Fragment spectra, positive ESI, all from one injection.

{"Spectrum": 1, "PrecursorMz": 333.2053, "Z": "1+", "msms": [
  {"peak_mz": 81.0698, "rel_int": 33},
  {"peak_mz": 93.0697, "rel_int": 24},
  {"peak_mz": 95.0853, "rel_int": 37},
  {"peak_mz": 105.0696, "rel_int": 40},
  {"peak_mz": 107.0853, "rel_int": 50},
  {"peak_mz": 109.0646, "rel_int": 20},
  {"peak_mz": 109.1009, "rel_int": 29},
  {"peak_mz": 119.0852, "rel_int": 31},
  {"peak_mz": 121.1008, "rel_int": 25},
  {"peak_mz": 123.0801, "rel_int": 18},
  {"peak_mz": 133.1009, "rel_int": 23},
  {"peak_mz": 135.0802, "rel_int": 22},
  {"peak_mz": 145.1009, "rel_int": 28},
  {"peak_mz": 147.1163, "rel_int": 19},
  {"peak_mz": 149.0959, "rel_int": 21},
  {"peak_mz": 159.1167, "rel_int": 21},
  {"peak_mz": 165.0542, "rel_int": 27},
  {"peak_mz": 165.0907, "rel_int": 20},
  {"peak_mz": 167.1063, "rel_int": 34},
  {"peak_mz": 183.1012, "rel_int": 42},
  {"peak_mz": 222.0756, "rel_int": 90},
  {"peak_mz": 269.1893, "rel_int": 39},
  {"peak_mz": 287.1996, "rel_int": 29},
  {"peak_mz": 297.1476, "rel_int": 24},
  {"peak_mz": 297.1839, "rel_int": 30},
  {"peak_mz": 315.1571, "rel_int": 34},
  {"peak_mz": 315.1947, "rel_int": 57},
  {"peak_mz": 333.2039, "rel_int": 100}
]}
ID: Likely formula C20H28O4 ([M+H]+, ion C20H29O4+). RT 8.8 min.
Peak formulas, by exact mass: 81.0698 C6H9+; 93.0697 C7H9+; 95.0853 C7H11+; 105.0696 C8H9+; 107.0853 C8H11+; 109.0646 C7H9O+; 109.1009 C8H13+; 119.0852 C9H11+; 123.0801 C8H11O+; 135.0802 C9H11O+ (C11H18O3 lost); 147.1163 C11H15+ (C9H14O4 lost); 149.0959 C10H13O+ (C10H16O3 lost); 165.0542 C9H9O3+ (C11H20O lost); 165.0907 C10H13O2+ (C10H16O2 lost); 167.1063 C10H15O2+ (C10H14O2 lost); 183.1012 C10H15O3+ (C10H14O lost); 269.1893 C19H25O+ (CH2O2 + H2O lost); 287.1996 C19H27O2+ (CH2O2 lost); 297.1839 C20H25O2+ (2 H2O lost); 315.1947 C20H27O3+ (H2O lost); 333.2039 C20H29O4+ (precursor)

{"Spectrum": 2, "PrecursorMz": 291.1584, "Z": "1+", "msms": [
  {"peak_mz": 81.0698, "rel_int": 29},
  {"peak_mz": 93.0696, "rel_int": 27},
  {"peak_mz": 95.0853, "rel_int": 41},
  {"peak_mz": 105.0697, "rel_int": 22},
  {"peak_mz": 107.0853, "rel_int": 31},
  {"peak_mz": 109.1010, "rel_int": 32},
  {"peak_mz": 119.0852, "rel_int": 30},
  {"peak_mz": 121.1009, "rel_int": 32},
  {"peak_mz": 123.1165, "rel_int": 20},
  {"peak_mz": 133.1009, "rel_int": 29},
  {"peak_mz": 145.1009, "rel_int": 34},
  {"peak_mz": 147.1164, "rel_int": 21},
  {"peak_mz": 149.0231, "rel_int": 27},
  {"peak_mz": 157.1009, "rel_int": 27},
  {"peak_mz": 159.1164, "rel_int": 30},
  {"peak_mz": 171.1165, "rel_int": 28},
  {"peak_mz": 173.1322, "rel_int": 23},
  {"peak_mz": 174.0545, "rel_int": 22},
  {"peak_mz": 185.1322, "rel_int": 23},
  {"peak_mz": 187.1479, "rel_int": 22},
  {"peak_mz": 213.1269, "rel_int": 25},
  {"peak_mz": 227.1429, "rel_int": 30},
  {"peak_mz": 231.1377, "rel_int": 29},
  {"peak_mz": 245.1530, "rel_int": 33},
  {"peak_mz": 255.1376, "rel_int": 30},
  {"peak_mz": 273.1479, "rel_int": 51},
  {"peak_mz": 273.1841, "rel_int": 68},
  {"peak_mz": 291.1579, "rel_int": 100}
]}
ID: The ion is C17H23O4+. RT 8.9 min.
Peak formulas, by exact mass: 81.0698 C6H9+; 93.0696 C7H9+ (C10H14O4 lost); 95.0853 C7H11+ (C10H12O4 lost); 105.0697 C8H9+ (C9H14O4 lost); 107.0853 C8H11+ (C9H12O4 lost); 109.1010 C8H13+ (C9H10O4 lost); 119.0852 C9H11+ (C8H12O4 lost); 123.1165 C9H15+ (C8H8O4 lost); 147.1164 C11H15+ (C6H8O4 lost); 149.0231 C8H5O3+ (C9H18O lost); 157.1009 C12H13+ (C5H10O4 lost); 171.1165 C13H15+ (C4H8O4 lost); 173.1322 C13H17+ (C4H6O4 lost); 185.1322 C14H17+ (C3H6O4 lost); 187.1479 C14H19+ (C3H4O4 lost); 213.1269 C15H17O+ (C2H6O3 lost); 227.1429 C16H19O+ (CH2O2 + H2O lost); 231.1377 C15H19O2+ (C2H4O2 lost); 245.1530 C16H21O2+ (CH2O2 lost); 255.1376 C17H19O2+ (2 H2O lost); 273.1479 C17H21O3+ (H2O lost); 291.1579 C17H23O4+ (precursor)

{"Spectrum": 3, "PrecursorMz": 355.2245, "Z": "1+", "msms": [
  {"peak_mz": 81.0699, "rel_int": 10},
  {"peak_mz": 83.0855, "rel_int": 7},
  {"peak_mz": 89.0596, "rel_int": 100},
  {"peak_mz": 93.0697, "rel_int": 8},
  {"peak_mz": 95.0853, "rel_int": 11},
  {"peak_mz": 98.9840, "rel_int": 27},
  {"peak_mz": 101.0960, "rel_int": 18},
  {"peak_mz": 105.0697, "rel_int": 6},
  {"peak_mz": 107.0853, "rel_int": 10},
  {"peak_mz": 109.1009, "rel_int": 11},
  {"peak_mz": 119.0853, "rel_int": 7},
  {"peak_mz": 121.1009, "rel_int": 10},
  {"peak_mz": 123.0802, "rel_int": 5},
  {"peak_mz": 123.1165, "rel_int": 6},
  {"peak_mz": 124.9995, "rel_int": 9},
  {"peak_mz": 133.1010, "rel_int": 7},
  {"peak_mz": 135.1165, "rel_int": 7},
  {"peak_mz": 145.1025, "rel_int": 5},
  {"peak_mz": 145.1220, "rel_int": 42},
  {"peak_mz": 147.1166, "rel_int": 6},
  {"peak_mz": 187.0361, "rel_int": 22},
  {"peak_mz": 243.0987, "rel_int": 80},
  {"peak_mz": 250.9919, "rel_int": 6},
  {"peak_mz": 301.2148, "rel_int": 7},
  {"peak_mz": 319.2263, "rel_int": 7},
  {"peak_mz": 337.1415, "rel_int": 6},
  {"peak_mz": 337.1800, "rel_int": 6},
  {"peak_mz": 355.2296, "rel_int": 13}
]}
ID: Likely formula C16H35O6P ([M+H]+, ion C16H36O6P+). Likely class: Organic phosphoric acids and derivatives. RT 8.9 min.
Candidates for C16H35O6P [M+H]+, with the chance of each: 2-(2-butoxyethoxy)ethyl octyl hydrogen phosphate, CCCCCCCCOP(=O)(O)OCCOCCOCCCC: 10%; other: 90%
Peak formulas, by exact mass: 81.0699 C6H9+; 83.0855 C6H11+; 89.0596 C4H9O2+; 93.0697 C7H9+; 95.0853 C7H11+; 98.9840 H4O4P+; 101.0960 C6H13O+; 105.0697 C8H9+; 107.0853 C8H11+; 109.1009 C8H13+; 119.0853 C9H11+; 123.0802 C8H11O+; 123.1165 C9H15+; 124.9995 C2H6O4P+; 135.1165 C10H15+; 145.1220 C8H17O2+; 147.1166 C11H15+; 187.0361 C4H12O6P+ (C12H24 lost); 243.0987 C8H20O6P+ (C8H16 lost)
